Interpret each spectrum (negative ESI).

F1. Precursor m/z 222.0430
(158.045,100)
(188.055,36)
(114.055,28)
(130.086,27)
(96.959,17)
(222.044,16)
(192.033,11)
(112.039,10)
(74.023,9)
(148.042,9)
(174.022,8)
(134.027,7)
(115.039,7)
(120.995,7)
Neutral losses: CH2O to 192.033, H2S to 188.055. Candidate ion formulas, none certain: C7H12NO5S- (score 0.78, explains 56%). Top candidate: [M-H]- of C7H13NO5S. Under C7H12NO5S-: fragments: 192.033 C6H10NO4S-, 188.055 C7H10NO5-, 174.022 C6H8NO3S-, 158.045 C6H8NO4-, 148.042 C5H10NO2S-, 115.039 C5H7O3-, 114.055 C5H8NO2-, 112.039 C5H6NO2-. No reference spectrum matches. Retention 4.3 min. Energy setting: 35.

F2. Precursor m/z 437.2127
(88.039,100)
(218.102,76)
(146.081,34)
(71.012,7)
Composition C18H33N2O10-; not identified further. Class: Organooxygen compounds. Retention 3.8 min. Energy setting: 35.
Annotated peaks: 146.081 = C6H12NO3-; 218.102 = C9H16NO5-

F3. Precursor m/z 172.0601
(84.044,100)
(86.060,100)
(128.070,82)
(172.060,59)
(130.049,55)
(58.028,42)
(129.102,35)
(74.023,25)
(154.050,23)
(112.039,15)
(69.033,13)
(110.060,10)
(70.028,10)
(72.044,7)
Neutral losses: H2O to 154.050, C2H2O to 130.049, CO2 to 128.070, C3H2O3 to 86.060. No formula scored well. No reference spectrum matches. Retention 3.7 min. Energy setting: 35.

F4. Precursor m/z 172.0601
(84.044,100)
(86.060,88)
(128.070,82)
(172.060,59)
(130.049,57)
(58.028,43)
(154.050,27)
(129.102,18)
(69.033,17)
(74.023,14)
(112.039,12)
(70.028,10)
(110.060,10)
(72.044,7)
Neutral losses: H2O to 154.050, C2H2O to 130.049, CO2 to 128.070, C3H2O3 to 86.060. No formula scored well. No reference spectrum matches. Retention 4.1 min. Energy setting: 35.

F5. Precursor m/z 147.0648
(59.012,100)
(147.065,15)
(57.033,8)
Composition C6H11O4-; not identified further. This scan alone may not settle the call. Retention 3.8 min. Energy setting: 40.

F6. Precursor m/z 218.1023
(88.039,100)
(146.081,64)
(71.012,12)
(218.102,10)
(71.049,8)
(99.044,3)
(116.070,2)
Composition C9H16NO5-; not identified further. Retention 3.8 min. Energy setting: 35.

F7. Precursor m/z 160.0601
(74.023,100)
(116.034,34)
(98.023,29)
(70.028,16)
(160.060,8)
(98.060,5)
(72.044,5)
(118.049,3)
Composition C6H10NO4-; not identified further. This scan alone may not settle the call. Some main peaks are unassigned, so the spectrum may be mixed. Retention 3.9 min. Energy setting: 35.

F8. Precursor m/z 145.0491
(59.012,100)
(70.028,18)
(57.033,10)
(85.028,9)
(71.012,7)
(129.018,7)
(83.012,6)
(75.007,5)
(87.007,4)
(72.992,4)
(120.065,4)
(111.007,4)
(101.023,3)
Best ion formula, uncertain: C6H9O4-. The call may need more than this one scan. Retention 4.3 min. Energy setting: 35.

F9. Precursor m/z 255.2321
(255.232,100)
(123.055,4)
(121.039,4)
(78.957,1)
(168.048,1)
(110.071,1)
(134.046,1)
Composition C16H31O2-; not identified further. Retention 4.1 min. Energy setting: 35.

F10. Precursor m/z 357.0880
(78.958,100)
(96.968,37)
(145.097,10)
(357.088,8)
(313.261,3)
Ion C11H22N2O7PS-, likely [M-H]- of C11H23N2O7PS; structure open. Some main peaks are unassigned, so the spectrum may be mixed. Retention 4.4 min. Energy setting: 35.

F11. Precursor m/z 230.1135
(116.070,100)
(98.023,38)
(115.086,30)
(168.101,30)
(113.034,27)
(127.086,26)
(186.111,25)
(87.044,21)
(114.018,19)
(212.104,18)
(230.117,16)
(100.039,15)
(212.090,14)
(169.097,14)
Neutral losses: H2O to 212.104. No formula scored well. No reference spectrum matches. Retention 4.5 min. Energy setting: 35.

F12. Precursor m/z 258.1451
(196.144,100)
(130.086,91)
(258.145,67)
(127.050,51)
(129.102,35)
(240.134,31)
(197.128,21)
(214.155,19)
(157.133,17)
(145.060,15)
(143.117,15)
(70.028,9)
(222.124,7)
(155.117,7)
Ion C11H20N3O4-, likely [M-H]- of C11H21N3O4; structure open. Retention 3.6 min. Energy setting: 35.

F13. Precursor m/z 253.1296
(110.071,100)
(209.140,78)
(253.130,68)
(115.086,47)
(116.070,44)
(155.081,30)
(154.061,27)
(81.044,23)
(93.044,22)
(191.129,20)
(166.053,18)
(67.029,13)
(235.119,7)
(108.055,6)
Ion C11H17N4O3-, likely [M-H]- of C11H18N4O3; structure open. Class: Carboxylic acids and derivatives. Retention 4.2 min. Energy setting: 35.
Annotated peaks: 154.061 = C6H8N3O2- loss of C5H9NO; 155.081 = C7H11N2O2- loss of C4H6N2O; 166.053 = C11H6N2-•; 191.129 = C10H15N4- loss of CH2O3; 209.140 = C10H17N4O- loss of CO2; 235.119 = C11H15N4O2- loss of H2O; 253.130 = precursor
Chance of each structure for C11H18N4O3 [M-H]-: valylhistidine, CC(C)C(N)C(=O)NC(Cc1cnc[nH]1)C(=O)O: 0.41; histidyl-dl-valine, CC(C)C(NC(=O)C(N)Cc1cnc[nH]1)C(=O)O: 0.04; something else: 0.55

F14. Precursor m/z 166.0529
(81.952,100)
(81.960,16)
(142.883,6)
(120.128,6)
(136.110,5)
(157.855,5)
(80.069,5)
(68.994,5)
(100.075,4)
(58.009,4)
Reads as inorganic or metal-containing ion. This scan alone may not settle the call. Retention 3.7 min. Energy setting: 35.

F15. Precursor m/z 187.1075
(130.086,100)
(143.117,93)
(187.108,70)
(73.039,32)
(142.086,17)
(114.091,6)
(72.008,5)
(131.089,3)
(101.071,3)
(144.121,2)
Best ion formula, uncertain: C8H15N2O3-. The call may need more than this one scan. Retention 3.7 min. Energy setting: 35.

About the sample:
Sample origin: Saccharomyces cerevisiae
Instrument: Thermo Q Exactive Orbitrap
Material: yeast cells
Extract: 80% methanol
Genotype: wild type
Medium: yeast Synthetic Complete Medium
Study: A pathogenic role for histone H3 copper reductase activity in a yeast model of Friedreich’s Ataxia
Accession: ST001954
